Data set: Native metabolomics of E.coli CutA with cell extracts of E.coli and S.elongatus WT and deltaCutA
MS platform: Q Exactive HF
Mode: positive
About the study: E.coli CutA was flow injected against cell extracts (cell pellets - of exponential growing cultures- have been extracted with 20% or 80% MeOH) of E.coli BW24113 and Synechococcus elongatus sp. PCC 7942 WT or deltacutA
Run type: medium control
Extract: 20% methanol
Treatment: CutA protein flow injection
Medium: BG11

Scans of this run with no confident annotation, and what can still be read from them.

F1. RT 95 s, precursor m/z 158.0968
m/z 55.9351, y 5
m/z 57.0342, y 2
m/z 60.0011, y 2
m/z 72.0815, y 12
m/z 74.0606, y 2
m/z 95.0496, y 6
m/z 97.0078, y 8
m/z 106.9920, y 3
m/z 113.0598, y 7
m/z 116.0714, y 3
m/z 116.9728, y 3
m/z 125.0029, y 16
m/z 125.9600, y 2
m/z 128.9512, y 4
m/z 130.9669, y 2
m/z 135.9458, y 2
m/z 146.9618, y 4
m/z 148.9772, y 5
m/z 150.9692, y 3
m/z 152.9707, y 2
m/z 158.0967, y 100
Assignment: No confident match or formula.

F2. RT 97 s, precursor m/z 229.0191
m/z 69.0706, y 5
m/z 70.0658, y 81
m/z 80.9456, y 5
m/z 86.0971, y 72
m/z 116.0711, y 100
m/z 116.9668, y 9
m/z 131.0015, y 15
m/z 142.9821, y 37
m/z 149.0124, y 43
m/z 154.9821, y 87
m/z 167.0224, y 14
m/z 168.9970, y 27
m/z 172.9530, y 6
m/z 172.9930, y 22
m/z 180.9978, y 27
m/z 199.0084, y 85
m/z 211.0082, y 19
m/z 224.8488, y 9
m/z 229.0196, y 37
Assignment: Precursor loses H2O to 211.0082, CH2O to 199.0084, C2H4O2 to 168.9970.

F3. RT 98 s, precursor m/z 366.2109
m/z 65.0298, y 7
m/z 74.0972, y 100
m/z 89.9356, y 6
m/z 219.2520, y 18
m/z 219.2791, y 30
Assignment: Low-mass fragments fit 74.0972 C4H12N+. Candidate ion formulas, none certain: C20H32NO3S+, score 0.21.

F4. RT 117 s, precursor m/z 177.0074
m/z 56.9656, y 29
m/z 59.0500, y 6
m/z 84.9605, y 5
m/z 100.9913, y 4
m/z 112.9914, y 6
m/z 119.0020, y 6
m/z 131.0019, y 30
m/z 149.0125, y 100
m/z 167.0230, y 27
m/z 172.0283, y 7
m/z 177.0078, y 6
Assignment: Likely calcium adduct ion: CaC4H9O5+. (p = 0.97)

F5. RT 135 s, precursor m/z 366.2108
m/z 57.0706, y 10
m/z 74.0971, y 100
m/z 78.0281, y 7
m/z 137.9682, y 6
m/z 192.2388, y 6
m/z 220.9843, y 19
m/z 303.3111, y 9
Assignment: Low-mass fragments fit 74.0971 C4H12N+. Candidate ion formulas, none certain: C20H32NO3S+, score 0.12.

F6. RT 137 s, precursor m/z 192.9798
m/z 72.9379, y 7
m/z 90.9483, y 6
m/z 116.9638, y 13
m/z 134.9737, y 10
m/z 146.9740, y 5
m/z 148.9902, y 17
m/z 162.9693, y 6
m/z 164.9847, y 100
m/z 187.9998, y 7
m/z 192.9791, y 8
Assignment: Likely inorganic or metal-containing ion. (p = 0.80)

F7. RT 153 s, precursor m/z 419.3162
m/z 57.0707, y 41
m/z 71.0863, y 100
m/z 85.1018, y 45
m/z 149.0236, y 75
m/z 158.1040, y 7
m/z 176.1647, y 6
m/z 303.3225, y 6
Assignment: Low-mass fragments fit 149.0236 C8H5O3+, 85.1018 C6H13+. Commonly read as 149.0236 (phthalate), though other structures fit.

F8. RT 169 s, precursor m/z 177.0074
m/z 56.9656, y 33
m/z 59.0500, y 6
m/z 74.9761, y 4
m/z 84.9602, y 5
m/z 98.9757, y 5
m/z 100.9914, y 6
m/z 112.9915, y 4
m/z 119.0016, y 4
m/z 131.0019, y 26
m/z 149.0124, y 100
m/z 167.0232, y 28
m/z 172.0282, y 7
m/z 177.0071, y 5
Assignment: Likely calcium adduct ion: CaC4H9O5+. (p = 0.97)

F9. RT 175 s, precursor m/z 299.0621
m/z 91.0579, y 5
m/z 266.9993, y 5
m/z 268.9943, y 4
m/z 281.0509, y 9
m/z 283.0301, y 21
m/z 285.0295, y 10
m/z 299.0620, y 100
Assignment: Likely metal adduct ion. (p = 0.52)

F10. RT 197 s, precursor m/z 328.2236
m/z 70.0659, y 100, id C4H8N+
m/z 72.0815, y 6, id C4H10N+
m/z 86.0971, y 21, id C5H12N+
m/z 151.0685, y 6
m/z 183.1492, y 11, id C10H19N2O+
m/z 184.0071, y 6
m/z 215.1397, y 74, id C10H19N2O3+
m/z 219.7838, y 16
m/z 219.8099, y 10
m/z 229.1549, y 12, id C11H21N2O3+ (C5H9NO lost)
Assignment: C16H30N3O4+; most likely C16H29N3O4 as [M+H]+. No structure assigned. (p = 0.98).
Chance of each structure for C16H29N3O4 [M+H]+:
- Ile-Pro-Val, CCC(C)C(N)C(=O)N1CCCC1C(=O)NC(C(=O)O)C(C)C: 0.13
- none of these: 0.87

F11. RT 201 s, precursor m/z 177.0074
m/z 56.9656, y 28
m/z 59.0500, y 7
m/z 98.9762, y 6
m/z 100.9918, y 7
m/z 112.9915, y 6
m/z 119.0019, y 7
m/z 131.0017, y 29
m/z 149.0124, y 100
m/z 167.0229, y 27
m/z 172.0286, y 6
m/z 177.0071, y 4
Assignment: Likely calcium adduct ion: CaC4H9O5+. (p = 0.97)

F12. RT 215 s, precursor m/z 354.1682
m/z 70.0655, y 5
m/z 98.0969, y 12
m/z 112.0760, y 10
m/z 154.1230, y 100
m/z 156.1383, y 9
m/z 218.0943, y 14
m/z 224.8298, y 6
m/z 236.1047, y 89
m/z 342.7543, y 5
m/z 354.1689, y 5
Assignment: Low-mass fragments fit 154.1230 C9H16NO+, 112.0760 C6H10NO+, 98.0969 C6H12N+, 70.0655 C4H8N+. Candidate ion formulas, none certain: C14H29NO7P+, score 0.46; C19H25NNaO4+, score 0.08.

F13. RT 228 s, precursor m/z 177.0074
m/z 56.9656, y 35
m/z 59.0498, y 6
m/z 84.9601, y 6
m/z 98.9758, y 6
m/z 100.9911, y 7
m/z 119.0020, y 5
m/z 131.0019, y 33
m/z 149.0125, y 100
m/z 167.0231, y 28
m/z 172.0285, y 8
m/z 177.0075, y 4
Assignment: Likely calcium adduct ion: CaC4H9O5+. (p = 0.97)

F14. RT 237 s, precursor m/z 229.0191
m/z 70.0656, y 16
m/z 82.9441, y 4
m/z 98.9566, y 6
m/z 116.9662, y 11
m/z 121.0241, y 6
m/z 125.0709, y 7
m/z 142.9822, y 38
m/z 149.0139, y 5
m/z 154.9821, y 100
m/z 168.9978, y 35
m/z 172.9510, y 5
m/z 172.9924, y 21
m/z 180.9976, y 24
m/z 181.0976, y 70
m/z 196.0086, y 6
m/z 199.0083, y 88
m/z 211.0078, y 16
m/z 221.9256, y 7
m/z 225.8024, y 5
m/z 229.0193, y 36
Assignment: Precursor loses H2O to 211.0078, CH2O to 199.0083, C2H4O2 to 168.9978.

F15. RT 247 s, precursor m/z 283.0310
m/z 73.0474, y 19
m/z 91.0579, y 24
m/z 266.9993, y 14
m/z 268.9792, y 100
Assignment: Likely inorganic or metal-containing ion. (p = 0.80)

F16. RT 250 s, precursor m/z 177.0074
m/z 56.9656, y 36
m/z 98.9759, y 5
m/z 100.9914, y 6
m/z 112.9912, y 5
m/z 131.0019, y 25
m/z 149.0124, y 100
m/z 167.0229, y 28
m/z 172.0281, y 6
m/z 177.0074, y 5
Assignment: Likely calcium adduct ion: CaC4H9O5+. (p = 0.97)

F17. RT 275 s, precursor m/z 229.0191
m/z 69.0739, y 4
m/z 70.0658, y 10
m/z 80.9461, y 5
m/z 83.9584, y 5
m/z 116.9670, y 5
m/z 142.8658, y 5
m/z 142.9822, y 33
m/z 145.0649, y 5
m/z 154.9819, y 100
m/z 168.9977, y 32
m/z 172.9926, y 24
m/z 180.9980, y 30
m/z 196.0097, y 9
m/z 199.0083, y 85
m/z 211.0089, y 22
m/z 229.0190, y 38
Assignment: Precursor loses H2O to 211.0089, CH2O to 199.0083, C2H4O2 to 168.9977.

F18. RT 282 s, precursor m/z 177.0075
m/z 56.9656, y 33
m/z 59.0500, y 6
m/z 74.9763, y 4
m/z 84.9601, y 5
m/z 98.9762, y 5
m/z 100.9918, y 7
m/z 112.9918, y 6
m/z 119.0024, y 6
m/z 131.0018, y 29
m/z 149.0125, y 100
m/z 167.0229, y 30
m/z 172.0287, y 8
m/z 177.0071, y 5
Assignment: Likely calcium adduct ion: CaC4H9O5+. (p = 0.97)

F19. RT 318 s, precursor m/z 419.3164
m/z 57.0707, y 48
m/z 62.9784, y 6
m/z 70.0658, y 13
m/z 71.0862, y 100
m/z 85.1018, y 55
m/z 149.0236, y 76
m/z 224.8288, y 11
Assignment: Low-mass fragments fit 149.0236 C8H5O3+, 85.1018 C6H13+, 71.0862 C5H11+, 70.0658 C4H8N+. Commonly read as 149.0236 (phthalate), though other structures fit.
